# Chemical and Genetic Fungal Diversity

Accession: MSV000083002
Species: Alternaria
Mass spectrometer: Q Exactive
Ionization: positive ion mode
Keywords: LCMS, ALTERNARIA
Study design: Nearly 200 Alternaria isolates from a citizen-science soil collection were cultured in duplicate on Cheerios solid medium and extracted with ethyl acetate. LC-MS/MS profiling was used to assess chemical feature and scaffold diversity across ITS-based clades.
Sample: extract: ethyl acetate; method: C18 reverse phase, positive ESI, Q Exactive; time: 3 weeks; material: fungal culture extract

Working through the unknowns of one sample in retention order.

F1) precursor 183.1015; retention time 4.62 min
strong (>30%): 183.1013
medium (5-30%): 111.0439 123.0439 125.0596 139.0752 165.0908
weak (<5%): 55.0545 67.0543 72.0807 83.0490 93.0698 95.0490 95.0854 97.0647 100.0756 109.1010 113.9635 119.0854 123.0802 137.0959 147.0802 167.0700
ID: Losses from the precursor: H2O to 165.0908, CH2O2 to 137.0959, C2H4O2 to 123.0802, CH2O2 + H2O to 119.0854. Ion C10H15O3+, likely [M+H]+ of C10H14O3; structure open.

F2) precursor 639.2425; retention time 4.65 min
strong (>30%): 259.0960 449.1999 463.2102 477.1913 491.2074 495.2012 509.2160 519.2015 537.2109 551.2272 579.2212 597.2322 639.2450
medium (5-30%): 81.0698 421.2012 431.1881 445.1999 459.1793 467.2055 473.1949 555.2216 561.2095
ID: Losses from the precursor: C2H2O to 597.2322, C2H4O2 to 579.2212, C6H10O5 to 477.1913, C6H8O6 to 463.2102. [M+H]+ of C34H38O12; a weak lead is CC(=O)OC1(C)C(=O)C2=COC3(C=C2C(=C2C(=O)C(C)(OC(C)=O)C(=O)C4=COC5(CCCC(C)O5)CC42)C1=O)CCCC(C)O3 or something close to it.
Structure candidates for C34H38O12 [M+H]+, most likely first: 0.36 CC(=O)OC1(C)C(=O)C2=COC3(C=C2C(=C2C(=O)C(C)(OC(C)=O)C(=O)C4=COC5(CCCC(C)O5)CC42)C1=O)CCCC(C)O3; 0.05 Cochliodone H, CC(=O)OC1(C)C(=O)C2=COC(CCCC(C)O)=CC2=C(C2=C3CC4(CCCC(C)O4)OC=C3C(=O)C(C)(OC(C)=O)C2=O)C1=O; 0.03 Cochliodone E, CC(=O)OC1(C)C(=O)C2=COC(CCCC(C)O)=CC2=C(C2=C3C=C(CCCC(C)O)OC=C3C(=O)C(C)(OC(C)=O)C2=O)C1=O; 0.56 something else

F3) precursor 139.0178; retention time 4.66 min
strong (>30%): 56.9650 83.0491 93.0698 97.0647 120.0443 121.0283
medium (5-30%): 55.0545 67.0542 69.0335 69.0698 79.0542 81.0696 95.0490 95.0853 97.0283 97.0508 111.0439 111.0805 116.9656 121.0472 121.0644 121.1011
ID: Probably not a sample metabolite as such: calcium adduct ion, CaC4H7N2O+. A better scan would help confirm this.

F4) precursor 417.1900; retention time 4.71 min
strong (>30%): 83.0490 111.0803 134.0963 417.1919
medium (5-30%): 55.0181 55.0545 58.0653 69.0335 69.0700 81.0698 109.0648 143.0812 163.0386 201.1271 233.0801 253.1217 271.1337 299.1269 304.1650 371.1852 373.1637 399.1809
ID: Losses from the precursor: H2O to 399.1809, CH2O2 to 371.1852, C6H10O4 to 271.1337. Ion C23H29O7+, likely [M+H]+ of C23H28O7; structure open.

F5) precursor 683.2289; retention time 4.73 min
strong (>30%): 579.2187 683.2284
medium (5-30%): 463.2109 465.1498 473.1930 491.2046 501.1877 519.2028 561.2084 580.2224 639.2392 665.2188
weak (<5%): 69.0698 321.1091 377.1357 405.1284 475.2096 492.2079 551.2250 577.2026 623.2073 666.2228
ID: Losses from the precursor: H2O to 665.2188, CO2 to 639.2392, C2H4O2 to 623.2073. Ion formula probably C33H40NaO14+.

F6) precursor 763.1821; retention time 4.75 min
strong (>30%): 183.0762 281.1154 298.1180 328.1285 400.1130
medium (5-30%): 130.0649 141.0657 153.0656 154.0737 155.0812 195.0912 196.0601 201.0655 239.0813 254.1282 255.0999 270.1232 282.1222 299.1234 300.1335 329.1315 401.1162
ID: Small ions: 155.0812 C7H11N2O2+, 153.0656 C7H9N2O2+, 130.0649 C9H8N+. Formula: undetermined. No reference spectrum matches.

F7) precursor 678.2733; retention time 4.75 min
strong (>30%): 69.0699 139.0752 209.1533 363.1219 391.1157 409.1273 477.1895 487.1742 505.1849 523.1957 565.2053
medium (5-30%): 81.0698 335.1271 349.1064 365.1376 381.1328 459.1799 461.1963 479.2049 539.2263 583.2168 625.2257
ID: Small ions: 81.0698 C6H9+, 69.0699 C5H9+. Formula: undetermined. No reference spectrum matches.

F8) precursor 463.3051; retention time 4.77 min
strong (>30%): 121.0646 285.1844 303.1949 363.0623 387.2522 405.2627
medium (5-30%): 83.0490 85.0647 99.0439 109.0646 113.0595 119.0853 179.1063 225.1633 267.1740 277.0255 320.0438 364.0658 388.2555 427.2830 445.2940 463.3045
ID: Losses from the precursor: H2O to 445.2940, 2 H2O to 427.2830. Ion C27H43O6+, likely [M+H]+ of C27H42O6; structure open.

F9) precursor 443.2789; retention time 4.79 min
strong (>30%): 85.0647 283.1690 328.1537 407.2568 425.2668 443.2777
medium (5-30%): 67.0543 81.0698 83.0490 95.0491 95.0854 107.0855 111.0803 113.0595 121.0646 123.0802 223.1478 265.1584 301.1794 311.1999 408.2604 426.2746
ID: Losses from the precursor: 2 H2O to 407.2568. Composition C27H39O5+; not identified further.

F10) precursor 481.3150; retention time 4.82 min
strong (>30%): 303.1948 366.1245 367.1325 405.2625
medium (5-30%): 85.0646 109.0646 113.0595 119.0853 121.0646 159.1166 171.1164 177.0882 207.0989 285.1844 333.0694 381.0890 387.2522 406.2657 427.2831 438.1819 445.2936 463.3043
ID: Losses from the precursor: H2O to 463.3043, 2 H2O to 445.2936. Ion formula probably C27H45O7+. This ion alone may not settle the call. Much of the strong signal is not assigned to this ion.

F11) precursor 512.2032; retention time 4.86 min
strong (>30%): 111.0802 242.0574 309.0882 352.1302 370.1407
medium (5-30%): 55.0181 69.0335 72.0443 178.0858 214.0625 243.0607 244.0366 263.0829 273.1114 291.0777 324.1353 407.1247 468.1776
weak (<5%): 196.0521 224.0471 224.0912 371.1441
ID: Small ions: 111.0802 C7H11O+, 72.0443 C3H6NO+, 55.0181 C3H3O+. Ranked ion formulas (unconfirmed): C24H35NO9P+ 0.77; C29H31NNaO6+ 0.12. The first would be C24H34NO9P as [M+H]+. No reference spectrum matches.

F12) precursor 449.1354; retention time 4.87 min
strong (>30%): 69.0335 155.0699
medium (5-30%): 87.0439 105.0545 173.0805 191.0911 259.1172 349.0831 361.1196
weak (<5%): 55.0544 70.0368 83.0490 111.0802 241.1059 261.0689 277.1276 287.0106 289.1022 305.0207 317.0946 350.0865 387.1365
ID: Small ions: 155.0699 C8H11O3+, 87.0439 C4H7O2+, 69.0335 C4H5O+. Ranked ion formulas (unconfirmed): C23H26ClO7+ 0.15. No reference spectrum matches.

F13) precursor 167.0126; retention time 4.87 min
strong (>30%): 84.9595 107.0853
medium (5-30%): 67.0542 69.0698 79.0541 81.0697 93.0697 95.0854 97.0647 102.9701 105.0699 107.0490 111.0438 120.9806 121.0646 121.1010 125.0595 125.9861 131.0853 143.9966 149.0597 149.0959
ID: Likely inorganic or metal-containing ion. A better scan would help confirm this.

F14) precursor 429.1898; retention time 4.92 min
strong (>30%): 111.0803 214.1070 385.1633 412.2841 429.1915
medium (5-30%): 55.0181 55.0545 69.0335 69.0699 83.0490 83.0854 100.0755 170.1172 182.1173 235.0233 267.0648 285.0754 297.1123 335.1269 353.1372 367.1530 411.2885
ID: Ion C24H29O7+, likely [M+H]+ of C24H28O7; structure open.

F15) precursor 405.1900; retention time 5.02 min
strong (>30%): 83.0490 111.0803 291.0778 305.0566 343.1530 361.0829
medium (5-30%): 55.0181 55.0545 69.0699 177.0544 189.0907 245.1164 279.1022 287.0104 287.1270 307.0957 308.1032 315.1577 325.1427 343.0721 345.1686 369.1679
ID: Losses from the precursor: 2 H2O to 369.1679, C2H4O2 to 345.1686. Ion C22H29O7+, likely [M+H]+ of C22H28O7; structure open.

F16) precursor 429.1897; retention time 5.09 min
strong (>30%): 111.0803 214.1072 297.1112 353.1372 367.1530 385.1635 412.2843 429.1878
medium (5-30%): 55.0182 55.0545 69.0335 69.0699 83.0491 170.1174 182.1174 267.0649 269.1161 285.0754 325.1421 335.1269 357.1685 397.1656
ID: Ion C24H29O7+, likely [M+H]+ of C24H28O7; structure open.

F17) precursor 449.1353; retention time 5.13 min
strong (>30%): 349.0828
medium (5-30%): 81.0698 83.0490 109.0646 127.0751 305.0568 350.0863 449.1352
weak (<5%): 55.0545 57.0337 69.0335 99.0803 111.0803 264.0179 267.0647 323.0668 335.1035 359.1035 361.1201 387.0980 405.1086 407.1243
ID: Small ions: 127.0751 C7H11O2+, 109.0646 C7H9O+, 81.0698 C6H9+. Ranked ion formulas (unconfirmed): C23H26ClO7+ 0.18. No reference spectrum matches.

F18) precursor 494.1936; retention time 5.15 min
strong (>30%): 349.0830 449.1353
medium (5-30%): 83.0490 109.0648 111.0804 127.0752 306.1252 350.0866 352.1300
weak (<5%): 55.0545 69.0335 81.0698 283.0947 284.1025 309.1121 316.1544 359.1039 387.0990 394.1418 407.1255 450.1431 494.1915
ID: Losses from the precursor: C2H7N to 449.1353. Small ions: 127.0752 C7H11O2+, 111.0804 C7H11O+, 83.0490 C5H7O+. Ranked ion formulas (unconfirmed): C24H33NO8P+ 0.70. The first would be C24H32NO8P as [M+H]+. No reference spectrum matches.

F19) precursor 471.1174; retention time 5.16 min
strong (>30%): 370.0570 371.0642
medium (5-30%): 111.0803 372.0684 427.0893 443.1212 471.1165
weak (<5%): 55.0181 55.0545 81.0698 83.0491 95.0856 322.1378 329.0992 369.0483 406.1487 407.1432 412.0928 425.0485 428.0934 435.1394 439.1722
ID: Small ions: 111.0803 C7H11O+. Ranked ion formulas (unconfirmed): C18H23N4O9S+ 0.19. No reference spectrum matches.

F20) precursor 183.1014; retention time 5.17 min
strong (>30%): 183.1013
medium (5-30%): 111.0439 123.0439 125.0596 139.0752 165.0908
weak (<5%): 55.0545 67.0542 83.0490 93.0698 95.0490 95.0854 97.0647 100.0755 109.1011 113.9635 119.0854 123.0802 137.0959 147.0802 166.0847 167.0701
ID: Losses from the precursor: H2O to 165.0908, CH2O2 to 137.0959, C2H4O2 to 123.0802, CH2O2 + H2O to 119.0854. Ion C10H15O3+, likely [M+H]+ of C10H14O3; structure open.

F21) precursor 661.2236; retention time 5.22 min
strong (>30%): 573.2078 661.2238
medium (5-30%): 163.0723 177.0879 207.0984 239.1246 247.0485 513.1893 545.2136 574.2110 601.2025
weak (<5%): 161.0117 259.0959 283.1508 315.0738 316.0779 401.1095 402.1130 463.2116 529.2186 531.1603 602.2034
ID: Losses from the precursor: C2H4O2 to 601.2025. Likely CC(=O)OC1(C)C(=O)C2=COC3(C=C2C(=C2C(=O)C(C)(OC(C)=O)C(=O)C4=COC5(CCCC(C)O5)CC42)C1=O)CCCC(C)O3 (C34H38O12, [M+Na]+).
Structure candidates for C34H38O12 [M+Na]+, most likely first: 0.74 CC(=O)OC1(C)C(=O)C2=COC3(C=C2C(=C2C(=O)C(C)(OC(C)=O)C(=O)C4=COC5(CCCC(C)O5)CC42)C1=O)CCCC(C)O3; 0.26 something else

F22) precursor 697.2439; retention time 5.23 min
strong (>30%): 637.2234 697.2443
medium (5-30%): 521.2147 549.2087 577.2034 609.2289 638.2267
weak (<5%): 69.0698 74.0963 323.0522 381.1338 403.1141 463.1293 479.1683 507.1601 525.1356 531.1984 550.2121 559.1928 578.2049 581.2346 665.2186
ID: Losses from the precursor: CH4O to 665.2186, C2H4O2 to 637.2234. Ion C34H42NaO14+, likely [M+Na]+ of C34H42O14; structure open.
